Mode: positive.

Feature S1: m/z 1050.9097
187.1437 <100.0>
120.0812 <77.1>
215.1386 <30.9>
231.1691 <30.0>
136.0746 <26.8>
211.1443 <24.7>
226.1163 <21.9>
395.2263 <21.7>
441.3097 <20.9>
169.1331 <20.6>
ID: Low-mass fragments fit 169.1331 C9H17N2O+, 120.0812 C8H10N+. Often a marker: 120.0812 (phenylalanine immonium); isomers are possible. Eluted at 338 s.

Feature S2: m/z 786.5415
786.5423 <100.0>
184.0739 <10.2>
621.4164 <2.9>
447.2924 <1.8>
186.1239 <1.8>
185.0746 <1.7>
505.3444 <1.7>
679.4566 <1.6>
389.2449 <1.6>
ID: Best ion formula, uncertain: C46H77NO7P+. Another ion of the same compound would help confirm this. Confidence 0.57. Eluted at 605 s.
Peaks: 184.0739 = C5H15NO4P+; 505.3444 = C30H50O4P+; 786.5423 = precursor

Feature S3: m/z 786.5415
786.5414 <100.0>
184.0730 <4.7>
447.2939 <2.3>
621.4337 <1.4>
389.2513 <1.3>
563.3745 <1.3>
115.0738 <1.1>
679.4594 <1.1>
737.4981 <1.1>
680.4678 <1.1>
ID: Best ion formula, uncertain: C44H78NNaO7P+. Another ion of the same compound would help confirm this. Eluted at 610 s.

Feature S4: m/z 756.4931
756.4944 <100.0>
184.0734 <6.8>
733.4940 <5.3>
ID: Probably PC 36:8, C44H72NO8P, as [M+H-H2O]+. This scan alone may not settle the call. Confidence 0.72. Eluted at 615 s.
Peaks: 184.0734 = C5H15NO4P+; 756.4944 = precursor

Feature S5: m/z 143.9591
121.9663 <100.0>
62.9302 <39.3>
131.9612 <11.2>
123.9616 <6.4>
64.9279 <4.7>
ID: Likely inorganic or metal-containing ion. Confidence 0.80. Eluted at 696 s.

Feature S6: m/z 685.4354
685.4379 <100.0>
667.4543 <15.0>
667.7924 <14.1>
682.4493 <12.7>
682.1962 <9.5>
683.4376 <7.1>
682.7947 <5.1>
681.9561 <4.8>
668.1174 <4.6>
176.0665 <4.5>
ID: Best ion formula, uncertain: C42H63NaO4P+. Another ion of the same compound would help confirm this. Eluted at 707 s.

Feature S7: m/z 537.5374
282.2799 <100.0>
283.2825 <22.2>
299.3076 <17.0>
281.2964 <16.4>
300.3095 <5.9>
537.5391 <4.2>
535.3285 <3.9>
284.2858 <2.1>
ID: Best ion formula, uncertain: C34H69N2O2+. This scan alone may not settle the call. Eluted at 718 s.

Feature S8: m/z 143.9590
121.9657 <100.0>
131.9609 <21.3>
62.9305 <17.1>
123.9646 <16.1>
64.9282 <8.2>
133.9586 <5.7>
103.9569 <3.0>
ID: Likely inorganic or metal-containing ion. Confidence 0.80. Eluted at 730 s.

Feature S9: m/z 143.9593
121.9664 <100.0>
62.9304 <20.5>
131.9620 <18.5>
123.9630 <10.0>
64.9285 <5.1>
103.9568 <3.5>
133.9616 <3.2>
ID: Likely inorganic or metal-containing ion. Confidence 0.80. Eluted at 740 s.

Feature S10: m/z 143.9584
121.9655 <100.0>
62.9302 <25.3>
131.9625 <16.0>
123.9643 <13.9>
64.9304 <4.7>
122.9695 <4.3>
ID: Likely inorganic or metal-containing ion. Confidence 0.80. Eluted at 750 s.

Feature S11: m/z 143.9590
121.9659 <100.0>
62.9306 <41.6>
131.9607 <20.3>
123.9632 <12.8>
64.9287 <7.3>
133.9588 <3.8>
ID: Likely inorganic or metal-containing ion. Confidence 0.80. Eluted at 760 s.

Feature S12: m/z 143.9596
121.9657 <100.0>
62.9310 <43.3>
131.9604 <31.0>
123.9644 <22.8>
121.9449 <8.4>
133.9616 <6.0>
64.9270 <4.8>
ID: Likely inorganic or metal-containing ion. Confidence 0.80. Eluted at 765 s.

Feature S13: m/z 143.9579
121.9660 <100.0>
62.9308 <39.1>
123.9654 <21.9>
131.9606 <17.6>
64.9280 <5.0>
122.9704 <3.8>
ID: Likely inorganic or metal-containing ion. Confidence 0.80. Eluted at 769 s.

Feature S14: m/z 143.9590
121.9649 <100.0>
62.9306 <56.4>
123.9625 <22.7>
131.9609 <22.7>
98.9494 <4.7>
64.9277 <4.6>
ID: Likely inorganic or metal-containing ion. Confidence 0.80. Eluted at 772 s.

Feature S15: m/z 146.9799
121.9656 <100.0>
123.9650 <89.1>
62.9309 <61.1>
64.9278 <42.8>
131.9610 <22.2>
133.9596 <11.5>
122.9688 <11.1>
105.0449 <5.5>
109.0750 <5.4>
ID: Likely inorganic or metal-containing ion. Confidence 0.80. Eluted at 784 s.

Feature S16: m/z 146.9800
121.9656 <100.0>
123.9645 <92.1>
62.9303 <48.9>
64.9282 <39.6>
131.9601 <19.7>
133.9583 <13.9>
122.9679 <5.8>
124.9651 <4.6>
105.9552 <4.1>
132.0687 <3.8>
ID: Likely inorganic or metal-containing ion. Confidence 0.80. Eluted at 785 s.

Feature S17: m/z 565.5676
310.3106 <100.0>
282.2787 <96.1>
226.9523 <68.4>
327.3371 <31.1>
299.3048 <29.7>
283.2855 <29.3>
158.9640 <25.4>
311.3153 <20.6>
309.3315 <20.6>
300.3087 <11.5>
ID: Best ion formula, uncertain: C36H73N2O2+. This scan alone may not settle the call. Confidence 0.78. Eluted at 788 s.
Peaks: 282.2787 = C18H36NO+; 299.3048 = C18H39N2O+; 310.3106 = C20H40NO+; 327.3371 = C20H43N2O+
Chance of each structure for C36H72N2O2 [M+H]+: N-[2-(hexadecanoylamino)ethyl]octadecanamide, CCCCCCCCCCCCCCCCCC(=O)NCCNC(=O)CCCCCCCCCCCCCCC 0.19; N-[4-(hexadecanoylamino)butyl]hexadecanamide, CCCCCCCCCCCCCCCC(=O)NCCCCNC(=O)CCCCCCCCCCCCCCC 0.11; none of these 0.70

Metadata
Source given for the study: food metagenome
Instrument: maXis
Material: Cheese_cow_semi_hard_or_soft
Extract: ethanol-water (19:1)
Method: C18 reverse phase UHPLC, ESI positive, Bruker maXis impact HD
Setting: solid material, frozen
Data set: GFOP - Food - Beverage - Data set 1
Repository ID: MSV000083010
